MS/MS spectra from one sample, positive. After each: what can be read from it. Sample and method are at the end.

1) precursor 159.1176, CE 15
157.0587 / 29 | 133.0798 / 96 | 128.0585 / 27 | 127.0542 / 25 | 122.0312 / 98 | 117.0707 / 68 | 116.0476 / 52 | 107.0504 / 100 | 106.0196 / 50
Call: Ion formula C12H15+; adduct and structure open. A better scan would help confirm this. Much of the strong signal is not assigned to this ion. The spectrum may be mixed. Eluted at 3.5 min.

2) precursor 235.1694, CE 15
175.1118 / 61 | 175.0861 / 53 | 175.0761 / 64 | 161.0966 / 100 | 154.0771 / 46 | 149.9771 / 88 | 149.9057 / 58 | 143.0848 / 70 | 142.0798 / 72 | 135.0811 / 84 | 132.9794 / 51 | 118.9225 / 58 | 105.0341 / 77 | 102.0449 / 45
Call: Best ion formula, uncertain: C15H23O2+. Much of the strong signal is not assigned to this ion. The spectrum may be mixed. Eluted at 4.0 min.

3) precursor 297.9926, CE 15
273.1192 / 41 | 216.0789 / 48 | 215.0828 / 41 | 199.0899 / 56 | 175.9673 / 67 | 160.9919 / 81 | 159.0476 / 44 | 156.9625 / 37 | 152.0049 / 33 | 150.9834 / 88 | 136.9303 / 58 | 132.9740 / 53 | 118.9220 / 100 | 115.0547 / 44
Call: No formula scored well. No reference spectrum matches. Eluted at 4.0 min.

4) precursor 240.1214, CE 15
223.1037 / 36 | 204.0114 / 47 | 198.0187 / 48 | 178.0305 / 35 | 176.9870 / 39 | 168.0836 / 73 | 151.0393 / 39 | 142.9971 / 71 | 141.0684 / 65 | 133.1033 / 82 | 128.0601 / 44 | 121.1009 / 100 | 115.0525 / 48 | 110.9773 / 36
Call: No formula scored well. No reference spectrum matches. Eluted at 3.8 min.

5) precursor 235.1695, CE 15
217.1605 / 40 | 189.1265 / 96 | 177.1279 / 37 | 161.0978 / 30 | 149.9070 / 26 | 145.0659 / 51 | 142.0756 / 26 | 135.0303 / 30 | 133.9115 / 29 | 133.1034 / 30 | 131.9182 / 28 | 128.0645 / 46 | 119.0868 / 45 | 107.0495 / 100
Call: Ion formula C15H23O2+; adduct and structure open. Much of the strong signal is not assigned to this ion. Eluted at 3.5 min.

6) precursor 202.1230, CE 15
202.1222 / 16 (C13H16NO+ (precursor)) | 175.0943 / 11 | 174.0929 / 100 (C11H12NO+ loss of C2H4) | 173.0847 / 5 | 159.0665 / 8 | 158.0598 / 10 (C10H8NO+ loss of C3H8) | 147.0673 / 7 | 146.0609 / 6 (C9H8NO+ loss of C4H8) | 145.0860 / 9 | 134.8978 / 11 | 131.1001 / 8 | 131.0504 / 14 (C9H7O+ loss of C4H9N) | 127.0573 / 5 | 115.9282 / 8
Call: Best ion formula, uncertain: C13H16NO+. Eluted at 3.1 min.

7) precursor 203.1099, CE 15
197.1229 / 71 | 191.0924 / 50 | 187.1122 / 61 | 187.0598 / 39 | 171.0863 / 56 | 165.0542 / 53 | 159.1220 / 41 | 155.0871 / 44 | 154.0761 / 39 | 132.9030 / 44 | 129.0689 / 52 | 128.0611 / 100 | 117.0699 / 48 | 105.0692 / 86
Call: No formula scored well. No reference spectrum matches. Eluted at 4.6 min.

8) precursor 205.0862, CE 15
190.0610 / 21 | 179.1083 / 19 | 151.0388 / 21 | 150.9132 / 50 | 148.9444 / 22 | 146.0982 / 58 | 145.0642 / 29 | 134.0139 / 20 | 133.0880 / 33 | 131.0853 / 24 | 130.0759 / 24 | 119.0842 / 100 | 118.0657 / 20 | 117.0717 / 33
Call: Best ion formula, uncertain: C12H13O3+. Much of the strong signal is not assigned to this ion. Eluted at 3.7 min.

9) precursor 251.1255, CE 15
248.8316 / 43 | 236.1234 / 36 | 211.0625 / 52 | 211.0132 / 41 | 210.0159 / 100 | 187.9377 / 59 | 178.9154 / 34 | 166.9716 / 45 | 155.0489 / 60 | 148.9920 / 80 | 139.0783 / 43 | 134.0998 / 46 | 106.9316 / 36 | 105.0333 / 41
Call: Best ion formula, uncertain: C14H19O4+. May be an in-source fragment. Much of the strong signal is not assigned to this ion. Eluted at 3.9 min.

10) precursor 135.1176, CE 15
107.0517 / 86 | 105.0701 / 100 (C8H9+ loss of C2H6)
Call: Best ion formula, uncertain: C10H15+. May be an in-source fragment. The spectrum may be mixed. Eluted at 3.4 min.

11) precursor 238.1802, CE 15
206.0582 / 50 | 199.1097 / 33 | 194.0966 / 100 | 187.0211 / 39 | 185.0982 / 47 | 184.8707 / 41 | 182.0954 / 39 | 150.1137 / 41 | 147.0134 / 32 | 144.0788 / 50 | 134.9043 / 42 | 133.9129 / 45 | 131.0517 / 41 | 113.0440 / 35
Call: Best ion formula, uncertain: C14H24NO2+. A better scan would help confirm this. Much of the strong signal is not assigned to this ion. Eluted at 3.7 min.

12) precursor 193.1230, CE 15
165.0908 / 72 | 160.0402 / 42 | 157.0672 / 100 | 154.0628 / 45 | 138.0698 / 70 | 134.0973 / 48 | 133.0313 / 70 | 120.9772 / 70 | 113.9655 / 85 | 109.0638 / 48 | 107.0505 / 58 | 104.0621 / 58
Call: Best ion formula, uncertain: C12H17O2+. A better scan would help confirm this. Much of the strong signal is not assigned to this ion. The spectrum may be mixed. Eluted at 4.5 min.

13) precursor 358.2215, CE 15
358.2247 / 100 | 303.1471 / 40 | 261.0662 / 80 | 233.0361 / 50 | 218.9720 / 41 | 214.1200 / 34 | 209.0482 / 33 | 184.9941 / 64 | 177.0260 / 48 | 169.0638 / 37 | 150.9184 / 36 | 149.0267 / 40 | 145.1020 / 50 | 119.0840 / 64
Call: By mass alone: 145.1020 C11H13+. No formula scored well. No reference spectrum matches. Eluted at 3.8 min.

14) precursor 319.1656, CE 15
313.3140 / 17 | 301.1530 / 20 (C17H21N2O3+ loss of H2O) | 284.1479 / 15 | 283.1455 / 21 (C17H19N2O2+ loss of 2 H2O) | 257.1633 / 57 (C16H21N2O+ loss of CH2O3) | 247.1476 / 18 | 247.1399 / 17 | 246.1369 / 100 | 245.1303 / 18 (C14H17N2O2+ loss of C3H6O2) | 241.1338 / 18 (C15H17N2O+ loss of C2H6O3) | 231.1095 / 21 | 224.1024 / 15 | 203.1196 / 15 (C12H15N2O+ loss of C5H8O3) | 202.1229 / 15 (C13H16NO+ loss of C4H7NO3)
Call: Best ion formula, uncertain: C17H23N2O4+. A better scan would help confirm this. Eluted at 3.7 min.

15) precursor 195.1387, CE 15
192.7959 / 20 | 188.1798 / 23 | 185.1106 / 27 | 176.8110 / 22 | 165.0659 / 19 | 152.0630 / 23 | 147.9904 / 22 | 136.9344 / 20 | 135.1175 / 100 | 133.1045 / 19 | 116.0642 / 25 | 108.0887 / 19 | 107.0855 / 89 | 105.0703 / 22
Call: Best ion formula, uncertain: C12H19O2+. Much of the strong signal is not assigned to this ion. Eluted at 3.4 min.

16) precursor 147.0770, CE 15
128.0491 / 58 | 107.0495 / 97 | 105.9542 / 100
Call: Best ion formula, uncertain: C5H11N2O3+. May be an in-source fragment. Much of the strong signal is not assigned to this ion. Eluted at 4.4 min.

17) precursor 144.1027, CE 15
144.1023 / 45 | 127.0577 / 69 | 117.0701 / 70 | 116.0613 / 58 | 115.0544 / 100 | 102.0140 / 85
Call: Best ion formula, uncertain: C7H14NO2+. Much of the strong signal is not assigned to this ion. The spectrum may be mixed. Eluted at 3.1 min.

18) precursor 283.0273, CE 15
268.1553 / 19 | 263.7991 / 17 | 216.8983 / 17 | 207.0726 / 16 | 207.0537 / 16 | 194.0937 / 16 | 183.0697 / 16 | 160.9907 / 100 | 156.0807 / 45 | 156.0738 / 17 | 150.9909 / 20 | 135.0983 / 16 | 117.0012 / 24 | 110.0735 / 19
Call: No formula scored well. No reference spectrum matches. Eluted at 4.0 min.

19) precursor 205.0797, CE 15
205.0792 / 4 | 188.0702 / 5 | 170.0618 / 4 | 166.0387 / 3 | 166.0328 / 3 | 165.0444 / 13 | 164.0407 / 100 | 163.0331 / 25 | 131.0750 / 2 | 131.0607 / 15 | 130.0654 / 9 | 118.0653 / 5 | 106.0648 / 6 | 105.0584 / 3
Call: Precursor loses C3H6 to 163.0331. By mass alone: 130.0654 C9H8N+, 118.0653 C8H8N+. No formula scored well. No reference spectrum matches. Eluted at 3.3 min.

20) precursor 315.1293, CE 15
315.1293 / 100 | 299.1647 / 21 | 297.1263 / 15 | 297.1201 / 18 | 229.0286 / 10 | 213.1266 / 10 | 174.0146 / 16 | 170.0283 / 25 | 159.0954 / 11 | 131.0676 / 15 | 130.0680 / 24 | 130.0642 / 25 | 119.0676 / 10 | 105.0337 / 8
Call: Precursor loses H2O to 297.1201. No formula scored well. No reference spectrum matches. Eluted at 4.3 min.

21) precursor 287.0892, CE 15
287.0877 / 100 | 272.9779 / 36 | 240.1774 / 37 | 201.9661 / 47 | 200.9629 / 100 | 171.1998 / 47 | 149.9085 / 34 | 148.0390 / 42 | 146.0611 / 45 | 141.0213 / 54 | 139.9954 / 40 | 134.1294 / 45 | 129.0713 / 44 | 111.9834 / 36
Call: Best ion formula, uncertain: C14H16NaO5+. Another ion of the same compound would help confirm this. Much of the strong signal is not assigned to this ion. Eluted at 3.2 min.

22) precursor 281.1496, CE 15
239.1793 / 60 | 211.1496 / 31 | 183.1174 / 43 | 181.1009 / 25 | 169.1006 / 42 (C13H13+ loss of CH8N2O4) | 155.0856 / 36 (C12H11+ loss of C2H10N2O4) | 153.0717 / 27 | 145.1018 / 39 (C11H13+ loss of C3H8N2O4) | 143.0862 / 25 (C11H11+ loss of C3H10N2O4) | 141.0692 / 32 (C11H9+ loss of C3H12N2O4) | 134.0963 / 100 (C9H12N+ loss of C5H9NO4) | 131.0866 / 36 (C10H11+ loss of C4H10N2O4) | 129.0704 / 28 (C10H9+ loss of C4H12N2O4) | 128.0634 / 31
Call: Best ion formula, uncertain: C14H21N2O4+. A better scan would help confirm this. Eluted at 4.6 min.

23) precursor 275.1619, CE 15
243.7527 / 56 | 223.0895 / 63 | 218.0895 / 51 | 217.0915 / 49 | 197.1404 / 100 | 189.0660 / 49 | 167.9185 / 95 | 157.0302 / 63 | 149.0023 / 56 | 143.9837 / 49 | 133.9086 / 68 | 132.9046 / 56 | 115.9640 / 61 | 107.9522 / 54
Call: Ion formula C15H24NaO3+; adduct and structure open. Another ion of the same compound would help confirm this. Much of the strong signal is not assigned to this ion. Eluted at 3.6 min.

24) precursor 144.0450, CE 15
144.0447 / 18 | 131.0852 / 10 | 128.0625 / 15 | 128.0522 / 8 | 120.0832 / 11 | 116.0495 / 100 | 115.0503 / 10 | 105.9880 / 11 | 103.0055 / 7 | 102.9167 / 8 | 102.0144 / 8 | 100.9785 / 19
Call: Precursor loses CO to 116.0495. By mass alone: 116.0495 C8H6N+. Formula candidates: C9H6NO+ (score 0.43, explains 30%). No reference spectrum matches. Eluted at 3.6 min.

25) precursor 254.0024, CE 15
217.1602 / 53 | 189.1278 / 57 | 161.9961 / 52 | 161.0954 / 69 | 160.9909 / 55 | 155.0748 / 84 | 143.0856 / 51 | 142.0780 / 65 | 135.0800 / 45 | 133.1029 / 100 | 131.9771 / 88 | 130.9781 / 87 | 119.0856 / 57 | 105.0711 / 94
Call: No formula scored well. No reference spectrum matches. Eluted at 4.0 min.

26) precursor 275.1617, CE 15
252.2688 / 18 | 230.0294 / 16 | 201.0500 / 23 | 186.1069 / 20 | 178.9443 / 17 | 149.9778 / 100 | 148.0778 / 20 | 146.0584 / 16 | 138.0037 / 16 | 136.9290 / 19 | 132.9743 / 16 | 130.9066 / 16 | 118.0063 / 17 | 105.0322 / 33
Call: No formula scored well. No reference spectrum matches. Eluted at 4.0 min.

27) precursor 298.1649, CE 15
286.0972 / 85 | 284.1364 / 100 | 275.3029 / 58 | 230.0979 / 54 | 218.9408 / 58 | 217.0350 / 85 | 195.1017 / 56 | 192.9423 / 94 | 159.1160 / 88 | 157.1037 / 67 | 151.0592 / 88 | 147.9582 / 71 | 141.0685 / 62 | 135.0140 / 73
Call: Best ion formula, uncertain: C15H24NO5+. A better scan would help confirm this. Much of the strong signal is not assigned to this ion. Eluted at 3.2 min.

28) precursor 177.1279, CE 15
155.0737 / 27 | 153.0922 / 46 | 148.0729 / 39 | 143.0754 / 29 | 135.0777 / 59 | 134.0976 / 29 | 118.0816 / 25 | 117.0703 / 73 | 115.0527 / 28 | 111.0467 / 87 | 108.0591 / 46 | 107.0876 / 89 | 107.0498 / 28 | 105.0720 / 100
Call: Best ion formula, uncertain: C12H17O+. A better scan would help confirm this. Much of the strong signal is not assigned to this ion. Eluted at 3.4 min.

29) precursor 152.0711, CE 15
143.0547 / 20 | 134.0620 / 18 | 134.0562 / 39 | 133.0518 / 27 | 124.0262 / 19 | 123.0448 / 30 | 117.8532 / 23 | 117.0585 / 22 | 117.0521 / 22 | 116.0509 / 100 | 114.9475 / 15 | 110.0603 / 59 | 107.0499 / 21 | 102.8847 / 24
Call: Ion formula C8H10NO2+; adduct and structure open. Eluted at 3.1 min.

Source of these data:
Acquired on: Waters SYNAPT G2-S
